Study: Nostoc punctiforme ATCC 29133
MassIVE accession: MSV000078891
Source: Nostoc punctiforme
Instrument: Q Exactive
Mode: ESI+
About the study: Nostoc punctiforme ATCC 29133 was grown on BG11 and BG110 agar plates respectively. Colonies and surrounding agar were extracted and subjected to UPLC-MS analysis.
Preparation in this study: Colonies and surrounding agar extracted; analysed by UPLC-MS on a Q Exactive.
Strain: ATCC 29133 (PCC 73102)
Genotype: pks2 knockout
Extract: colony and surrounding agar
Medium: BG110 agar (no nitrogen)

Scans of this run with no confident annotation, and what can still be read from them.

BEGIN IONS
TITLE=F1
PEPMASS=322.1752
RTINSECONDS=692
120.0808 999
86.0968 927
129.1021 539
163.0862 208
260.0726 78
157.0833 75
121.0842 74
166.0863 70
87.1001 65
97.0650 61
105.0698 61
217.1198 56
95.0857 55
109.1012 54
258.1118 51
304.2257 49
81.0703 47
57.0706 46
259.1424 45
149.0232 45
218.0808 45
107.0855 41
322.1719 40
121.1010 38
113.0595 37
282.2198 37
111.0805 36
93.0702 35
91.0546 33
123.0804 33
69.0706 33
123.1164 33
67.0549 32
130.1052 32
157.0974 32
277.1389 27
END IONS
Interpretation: By mass alone: 120.0808 C8H10N+, 109.1012 C8H13+, 105.0698 C8H9+, 97.0650 C6H9O+, 95.0857 C7H11+, 86.0968 C5H12N+. Often a marker: 120.0808 (phenylalanine immonium), 86.0968 (leucine or isoleucine immonium); isomers are possible.

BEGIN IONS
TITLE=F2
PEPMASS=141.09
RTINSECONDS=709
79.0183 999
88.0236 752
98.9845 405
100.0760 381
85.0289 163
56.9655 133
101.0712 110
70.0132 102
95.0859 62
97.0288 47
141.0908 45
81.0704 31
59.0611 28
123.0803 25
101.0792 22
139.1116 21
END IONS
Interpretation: By mass alone: 101.0712 C4H9N2O+, 100.0760 C5H10NO+, 95.0859 C7H11+, 85.0289 C4H5O2+.

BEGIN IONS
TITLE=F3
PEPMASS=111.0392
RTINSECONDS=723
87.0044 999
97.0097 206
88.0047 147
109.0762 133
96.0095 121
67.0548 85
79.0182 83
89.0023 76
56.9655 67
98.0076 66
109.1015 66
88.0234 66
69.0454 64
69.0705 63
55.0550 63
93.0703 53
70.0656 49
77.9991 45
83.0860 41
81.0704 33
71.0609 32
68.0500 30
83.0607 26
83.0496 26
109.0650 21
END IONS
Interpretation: No confident match or formula.

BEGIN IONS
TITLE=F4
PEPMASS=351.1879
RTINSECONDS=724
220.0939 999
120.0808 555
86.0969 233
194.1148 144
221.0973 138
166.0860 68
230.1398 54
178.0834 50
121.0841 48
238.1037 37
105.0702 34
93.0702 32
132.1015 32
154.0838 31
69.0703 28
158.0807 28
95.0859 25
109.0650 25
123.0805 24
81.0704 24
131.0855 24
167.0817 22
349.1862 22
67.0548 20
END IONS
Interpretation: By mass alone: 120.0808 C8H10N+, 86.0969 C5H12N+. Often a marker: 120.0808 (phenylalanine immonium), 86.0969 (leucine or isoleucine immonium); isomers are possible.

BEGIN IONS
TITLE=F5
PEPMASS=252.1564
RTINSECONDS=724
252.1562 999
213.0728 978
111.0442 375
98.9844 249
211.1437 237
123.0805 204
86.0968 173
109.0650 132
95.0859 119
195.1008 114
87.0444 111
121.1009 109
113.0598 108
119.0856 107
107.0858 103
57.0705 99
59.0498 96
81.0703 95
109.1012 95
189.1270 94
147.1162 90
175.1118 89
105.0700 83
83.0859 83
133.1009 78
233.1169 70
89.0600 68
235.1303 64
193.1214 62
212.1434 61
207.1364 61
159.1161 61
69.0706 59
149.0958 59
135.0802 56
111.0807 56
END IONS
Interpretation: By mass alone: 113.0598 C6H9O2+, 111.0807 C7H11O+, 109.1012 C8H13+, 95.0859 C7H11+, 89.0600 C4H9O2+, 87.0444 C4H7O2+, 86.0968 C5H12N+, 83.0859 C6H11+, 81.0703 C6H9+, 69.0706 C5H9+, 59.0498 C3H7O+, 57.0705 C4H9+. Often a marker: 86.0968 (leucine or isoleucine immonium); isomers are possible.

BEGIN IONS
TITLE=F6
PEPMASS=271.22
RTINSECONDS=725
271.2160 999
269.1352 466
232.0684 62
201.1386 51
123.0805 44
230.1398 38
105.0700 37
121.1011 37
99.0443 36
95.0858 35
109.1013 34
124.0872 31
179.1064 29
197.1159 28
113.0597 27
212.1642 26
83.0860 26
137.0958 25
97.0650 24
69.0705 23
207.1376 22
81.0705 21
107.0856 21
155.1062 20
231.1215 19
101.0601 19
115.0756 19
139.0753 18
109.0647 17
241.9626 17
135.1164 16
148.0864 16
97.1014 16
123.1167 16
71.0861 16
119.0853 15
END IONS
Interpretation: By mass alone: 109.1013 C8H13+, 95.0858 C7H11+, 83.0860 C6H11+.

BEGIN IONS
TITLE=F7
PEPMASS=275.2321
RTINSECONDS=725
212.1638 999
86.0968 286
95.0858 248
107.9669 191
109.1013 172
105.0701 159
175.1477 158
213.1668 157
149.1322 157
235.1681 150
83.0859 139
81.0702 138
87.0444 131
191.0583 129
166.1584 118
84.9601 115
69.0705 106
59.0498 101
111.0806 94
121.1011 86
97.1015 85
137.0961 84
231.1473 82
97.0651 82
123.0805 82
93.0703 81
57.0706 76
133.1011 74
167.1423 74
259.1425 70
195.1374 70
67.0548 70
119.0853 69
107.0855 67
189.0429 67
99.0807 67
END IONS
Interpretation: By mass alone: 99.0807 C6H11O+, 97.1015 C7H13+, 87.0444 C4H7O2+, 86.0968 C5H12N+, 83.0859 C6H11+, 69.0705 C5H9+, 67.0548 C5H7+, 59.0498 C3H7O+, 57.0706 C4H9+. Often a marker: 86.0968 (leucine or isoleucine immonium); isomers are possible.

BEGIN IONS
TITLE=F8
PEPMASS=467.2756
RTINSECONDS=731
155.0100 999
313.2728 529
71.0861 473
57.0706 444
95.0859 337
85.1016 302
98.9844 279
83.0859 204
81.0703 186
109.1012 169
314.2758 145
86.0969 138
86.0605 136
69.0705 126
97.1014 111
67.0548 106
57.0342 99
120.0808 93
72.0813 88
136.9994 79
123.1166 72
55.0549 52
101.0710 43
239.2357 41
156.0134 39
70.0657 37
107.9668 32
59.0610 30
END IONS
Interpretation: By mass alone: 120.0808 C8H10N+, 109.1012 C8H13+, 97.1014 C7H13+, 95.0859 C7H11+, 86.0969 C5H12N+, 86.0605 C4H8NO+, 85.1016 C6H13+, 83.0859 C6H11+, 81.0703 C6H9+, 72.0813 C4H10N+, 71.0861 C5H11+, 69.0705 C5H9+, 67.0548 C5H7+, 57.0706 C4H9+, 57.0342 C3H5O+, 55.0549 C4H7+.

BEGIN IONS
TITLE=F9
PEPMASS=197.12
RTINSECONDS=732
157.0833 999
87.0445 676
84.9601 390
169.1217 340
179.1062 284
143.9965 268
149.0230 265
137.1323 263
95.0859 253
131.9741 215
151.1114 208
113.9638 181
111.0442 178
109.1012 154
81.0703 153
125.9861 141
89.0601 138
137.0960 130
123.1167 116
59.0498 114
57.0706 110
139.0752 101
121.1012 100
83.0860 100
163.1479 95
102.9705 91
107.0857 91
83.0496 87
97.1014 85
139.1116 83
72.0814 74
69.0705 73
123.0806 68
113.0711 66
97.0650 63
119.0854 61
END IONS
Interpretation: Not annotated.

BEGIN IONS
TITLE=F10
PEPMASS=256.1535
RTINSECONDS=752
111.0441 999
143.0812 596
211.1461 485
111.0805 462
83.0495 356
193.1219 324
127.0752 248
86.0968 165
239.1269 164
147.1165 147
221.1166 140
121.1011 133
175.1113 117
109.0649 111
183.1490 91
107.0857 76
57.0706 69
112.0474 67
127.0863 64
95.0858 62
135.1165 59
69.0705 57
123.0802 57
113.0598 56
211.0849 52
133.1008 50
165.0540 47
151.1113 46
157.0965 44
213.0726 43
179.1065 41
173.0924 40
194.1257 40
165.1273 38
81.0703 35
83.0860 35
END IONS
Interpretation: By mass alone: 121.1011 C9H13+, 113.0598 C6H9O2+, 111.0805 C7H11O+, 111.0441 C6H7O2+, 109.0649 C7H9O+, 107.0857 C8H11+, 95.0858 C7H11+, 86.0968 C5H12N+, 83.0495 C5H7O+, 69.0705 C5H9+, 57.0706 C4H9+. Often a marker: 86.0968 (leucine or isoleucine immonium); isomers are possible.

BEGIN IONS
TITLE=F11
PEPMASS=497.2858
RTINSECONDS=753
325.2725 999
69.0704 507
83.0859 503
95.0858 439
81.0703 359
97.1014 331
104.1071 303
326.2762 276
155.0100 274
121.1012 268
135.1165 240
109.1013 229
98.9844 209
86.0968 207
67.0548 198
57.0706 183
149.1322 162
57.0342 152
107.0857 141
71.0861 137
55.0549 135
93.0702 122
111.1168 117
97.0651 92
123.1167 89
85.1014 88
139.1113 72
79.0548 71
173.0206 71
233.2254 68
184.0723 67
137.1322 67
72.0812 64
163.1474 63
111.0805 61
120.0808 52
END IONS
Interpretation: By mass alone: 123.1167 C9H15+, 121.1012 C9H13+, 120.0808 C8H10N+, 111.1168 C8H15+, 111.0805 C7H11O+, 109.1013 C8H13+, 107.0857 C8H11+, 104.1071 C5H14NO+, 97.1014 C7H13+, 97.0651 C6H9O+, 95.0858 C7H11+, 93.0702 C7H9+, 86.0968 C5H12N+, 85.1014 C6H13+, 83.0859 C6H11+, 81.0703 C6H9+, 79.0548 C6H7+, 72.0812 C4H10N+, 71.0861 C5H11+, 69.0704 C5H9+, 67.0548 C5H7+, 57.0706 C4H9+, 57.0342 C3H5O+, 55.0549 C4H7+. Often a marker: 104.1071 (choline); isomers are possible.

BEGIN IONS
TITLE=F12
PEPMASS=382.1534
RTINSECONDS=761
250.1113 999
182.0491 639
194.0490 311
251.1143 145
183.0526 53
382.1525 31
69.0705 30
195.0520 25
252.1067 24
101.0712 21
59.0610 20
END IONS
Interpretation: Not annotated.

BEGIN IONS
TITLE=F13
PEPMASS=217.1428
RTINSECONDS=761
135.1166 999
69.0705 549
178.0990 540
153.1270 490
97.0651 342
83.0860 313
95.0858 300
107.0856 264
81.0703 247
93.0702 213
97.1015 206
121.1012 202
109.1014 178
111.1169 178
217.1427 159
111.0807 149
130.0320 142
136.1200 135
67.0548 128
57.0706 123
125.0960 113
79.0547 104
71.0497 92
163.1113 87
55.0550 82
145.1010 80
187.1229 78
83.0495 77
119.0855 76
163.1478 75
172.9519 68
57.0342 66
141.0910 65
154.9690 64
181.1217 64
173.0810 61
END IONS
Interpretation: By mass alone: 141.0910 C8H13O2+, 125.0960 C8H13O+, 111.1169 C8H15+, 111.0807 C7H11O+, 109.1014 C8H13+, 97.1015 C7H13+, 97.0651 C6H9O+, 95.0858 C7H11+, 83.0860 C6H11+, 83.0495 C5H7O+, 81.0703 C6H9+, 71.0497 C4H7O+, 69.0705 C5H9+, 67.0548 C5H7+, 57.0706 C4H9+, 55.0550 C4H7+.

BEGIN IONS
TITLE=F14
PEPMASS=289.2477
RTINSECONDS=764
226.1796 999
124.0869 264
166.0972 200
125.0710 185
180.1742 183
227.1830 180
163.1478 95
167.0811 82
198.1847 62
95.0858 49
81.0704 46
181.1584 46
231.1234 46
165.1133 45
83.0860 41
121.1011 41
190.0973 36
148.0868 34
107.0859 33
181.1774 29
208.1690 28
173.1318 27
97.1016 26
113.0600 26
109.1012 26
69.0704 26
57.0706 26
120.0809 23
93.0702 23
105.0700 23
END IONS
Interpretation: Not annotated.

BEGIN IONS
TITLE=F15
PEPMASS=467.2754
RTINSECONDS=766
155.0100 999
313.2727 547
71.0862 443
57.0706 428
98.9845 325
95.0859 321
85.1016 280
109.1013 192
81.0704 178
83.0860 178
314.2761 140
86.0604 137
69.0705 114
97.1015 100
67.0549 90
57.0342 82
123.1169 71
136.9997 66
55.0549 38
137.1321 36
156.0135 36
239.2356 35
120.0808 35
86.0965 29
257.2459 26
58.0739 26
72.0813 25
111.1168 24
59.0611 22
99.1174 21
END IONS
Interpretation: By mass alone: 123.1169 C9H15+, 109.1013 C8H13+, 97.1015 C7H13+, 95.0859 C7H11+, 86.0604 C4H8NO+, 85.1016 C6H13+, 83.0860 C6H11+, 81.0704 C6H9+, 71.0862 C5H11+, 69.0705 C5H9+, 67.0549 C5H7+, 57.0706 C4H9+, 57.0342 C3H5O+.

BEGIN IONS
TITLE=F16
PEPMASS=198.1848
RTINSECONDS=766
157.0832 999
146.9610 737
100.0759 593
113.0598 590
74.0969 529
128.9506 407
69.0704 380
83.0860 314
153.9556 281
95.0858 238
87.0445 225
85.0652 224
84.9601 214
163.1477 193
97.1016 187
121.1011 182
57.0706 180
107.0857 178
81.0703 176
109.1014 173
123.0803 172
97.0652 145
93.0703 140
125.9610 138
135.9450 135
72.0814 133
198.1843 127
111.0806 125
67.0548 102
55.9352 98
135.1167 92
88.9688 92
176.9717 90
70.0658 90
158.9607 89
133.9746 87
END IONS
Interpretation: By mass alone: 111.0806 C7H11O+, 109.1014 C8H13+, 100.0759 C5H10NO+, 97.1016 C7H13+, 97.0652 C6H9O+, 95.0858 C7H11+, 85.0652 C5H9O+, 83.0860 C6H11+, 81.0703 C6H9+, 74.0969 C4H12N+, 72.0814 C4H10N+, 70.0658 C4H8N+, 69.0704 C5H9+, 67.0548 C5H7+, 57.0706 C4H9+.
